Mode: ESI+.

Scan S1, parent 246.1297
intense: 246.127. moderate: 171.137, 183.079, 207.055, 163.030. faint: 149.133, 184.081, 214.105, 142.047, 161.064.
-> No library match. Formula: undetermined. Eluted at 295 s.

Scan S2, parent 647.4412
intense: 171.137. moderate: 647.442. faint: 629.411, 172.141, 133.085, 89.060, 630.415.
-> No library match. Candidate ion formulas, none certain: C40H59N2O5+ 0.18. Fragments with one fitting formula: 89.060 C4H9O2+. Eluted at 299 s.

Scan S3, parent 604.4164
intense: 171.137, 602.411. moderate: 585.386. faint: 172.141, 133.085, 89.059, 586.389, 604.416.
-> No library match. Formula: undetermined. Fragments with one fitting formula: 171.137 C10H19O2+, 133.085 C6H13O3+, 89.059 C4H9O2+. Eluted at 299 s.

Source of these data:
Sample origin: Homo sapiens
Instrument: maXis impact HD
Extract: 90% ethanol-water
Method: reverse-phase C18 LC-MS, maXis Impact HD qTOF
Material: stool (fecal swab)
Title: American Gut Phase 1 - Metabolomics
